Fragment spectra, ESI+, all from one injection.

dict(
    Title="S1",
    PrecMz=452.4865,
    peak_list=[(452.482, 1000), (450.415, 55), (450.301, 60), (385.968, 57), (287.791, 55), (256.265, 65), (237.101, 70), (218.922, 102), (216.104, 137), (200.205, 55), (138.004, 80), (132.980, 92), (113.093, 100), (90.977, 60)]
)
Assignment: Tentative composition C30H62NO+. A better scan would help confirm this. Retention time: 10.4 min.

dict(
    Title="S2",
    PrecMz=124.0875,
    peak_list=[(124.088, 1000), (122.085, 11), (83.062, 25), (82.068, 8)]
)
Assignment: Tentative composition C6H10N3+. A better scan would help confirm this. Retention time: 10.4 min.

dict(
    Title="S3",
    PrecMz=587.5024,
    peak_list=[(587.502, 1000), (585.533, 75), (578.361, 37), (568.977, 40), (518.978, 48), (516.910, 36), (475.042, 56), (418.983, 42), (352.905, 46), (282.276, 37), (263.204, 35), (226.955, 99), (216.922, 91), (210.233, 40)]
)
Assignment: Tentative composition C36H68NaO4+. This ion alone may not settle the call. Retention time: 10.4 min.

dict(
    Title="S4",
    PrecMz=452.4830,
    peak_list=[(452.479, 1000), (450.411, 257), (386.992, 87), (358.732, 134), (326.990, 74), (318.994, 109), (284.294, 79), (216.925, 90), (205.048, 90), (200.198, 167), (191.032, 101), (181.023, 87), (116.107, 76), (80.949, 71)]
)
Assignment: Tentative composition C30H62NO+. A better scan would help confirm this. Retention time: 10.4 min.

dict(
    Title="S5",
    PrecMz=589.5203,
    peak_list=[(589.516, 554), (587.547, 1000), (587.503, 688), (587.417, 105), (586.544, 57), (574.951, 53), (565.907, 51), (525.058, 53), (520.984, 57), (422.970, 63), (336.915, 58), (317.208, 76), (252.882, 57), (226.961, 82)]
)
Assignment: Tentative composition C38H69O4+. A better scan would help confirm this. Retention time: 10.5 min.

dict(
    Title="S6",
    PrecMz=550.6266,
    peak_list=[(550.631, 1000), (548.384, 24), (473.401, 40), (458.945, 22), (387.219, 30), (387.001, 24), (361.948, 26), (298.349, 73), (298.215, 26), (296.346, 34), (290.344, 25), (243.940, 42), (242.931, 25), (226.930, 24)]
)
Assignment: Tentative composition C38H80N+. Retention time: 10.5 min.

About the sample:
Sample origin: Homo sapiens
Acquired on: impact
Study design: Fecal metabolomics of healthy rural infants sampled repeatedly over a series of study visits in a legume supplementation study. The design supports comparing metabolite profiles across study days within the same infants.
Material: feces
Time: day 24
Clinical group: healthy
Extract: ethanol-water (9:1)
Method: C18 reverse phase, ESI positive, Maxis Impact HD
Study: Malawi Legume Study
Accession: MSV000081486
